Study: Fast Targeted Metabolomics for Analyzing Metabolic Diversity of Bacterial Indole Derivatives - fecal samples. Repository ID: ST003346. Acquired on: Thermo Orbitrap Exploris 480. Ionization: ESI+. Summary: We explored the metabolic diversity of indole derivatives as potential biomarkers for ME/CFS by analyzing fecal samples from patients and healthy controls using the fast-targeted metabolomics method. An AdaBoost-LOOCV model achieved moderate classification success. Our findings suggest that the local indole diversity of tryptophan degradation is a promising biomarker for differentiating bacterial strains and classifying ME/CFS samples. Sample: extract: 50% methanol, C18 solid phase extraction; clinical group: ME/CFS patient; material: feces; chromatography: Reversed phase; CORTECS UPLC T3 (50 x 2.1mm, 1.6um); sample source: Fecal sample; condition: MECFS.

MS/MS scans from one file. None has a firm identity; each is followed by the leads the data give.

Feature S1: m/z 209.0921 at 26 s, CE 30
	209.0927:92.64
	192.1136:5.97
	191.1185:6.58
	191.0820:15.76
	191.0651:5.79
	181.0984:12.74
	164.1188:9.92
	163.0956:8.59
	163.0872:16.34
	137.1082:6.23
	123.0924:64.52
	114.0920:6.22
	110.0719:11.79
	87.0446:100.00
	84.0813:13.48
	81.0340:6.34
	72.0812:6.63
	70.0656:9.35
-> Ion formula probably C10H13N2O3+. Estimated probability 0.73.
Fragment ions: 70.0656 C4H8N+; 72.0812 C4H10N+; 81.0340 C5H5O+; 84.0813 C5H10N+; 87.0446 C4H7O2+; 123.0924 C7H11N2+; 137.1082 C8H13N2+; 163.0872 C9H11N2O+; 181.0984 C9H13N2O2+; 191.0820 C10H11N2O2+; 209.0927 precursor

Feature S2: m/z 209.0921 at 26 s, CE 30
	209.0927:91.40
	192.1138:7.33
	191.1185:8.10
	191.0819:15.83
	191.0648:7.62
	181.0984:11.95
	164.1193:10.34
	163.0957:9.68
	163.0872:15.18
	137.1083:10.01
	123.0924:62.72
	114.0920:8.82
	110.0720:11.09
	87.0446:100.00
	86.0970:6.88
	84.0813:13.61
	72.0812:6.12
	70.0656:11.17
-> Ion formula probably C10H13N2O3+. Estimated probability 0.73.
Fragment ions: 70.0656 C4H8N+; 72.0812 C4H10N+; 84.0813 C5H10N+; 87.0446 C4H7O2+; 123.0924 C7H11N2+; 137.1083 C8H13N2+; 163.0872 C9H11N2O+; 181.0984 C9H13N2O2+; 191.0819 C10H11N2O2+; 209.0927 precursor

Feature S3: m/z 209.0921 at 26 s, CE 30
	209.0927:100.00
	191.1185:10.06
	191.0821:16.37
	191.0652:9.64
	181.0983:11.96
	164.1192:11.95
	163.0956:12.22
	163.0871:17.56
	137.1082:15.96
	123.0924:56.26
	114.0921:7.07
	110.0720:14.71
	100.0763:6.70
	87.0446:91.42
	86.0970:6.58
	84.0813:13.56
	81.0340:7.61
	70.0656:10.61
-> Ion formula probably C10H13N2O3+. Estimated probability 0.73.
Fragment ions: 70.0656 C4H8N+; 81.0340 C5H5O+; 84.0813 C5H10N+; 87.0446 C4H7O2+; 100.0763 C5H10NO+; 123.0924 C7H11N2+; 137.1082 C8H13N2+; 163.0871 C9H11N2O+; 181.0983 C9H13N2O2+; 191.0821 C10H11N2O2+; 209.0927 precursor
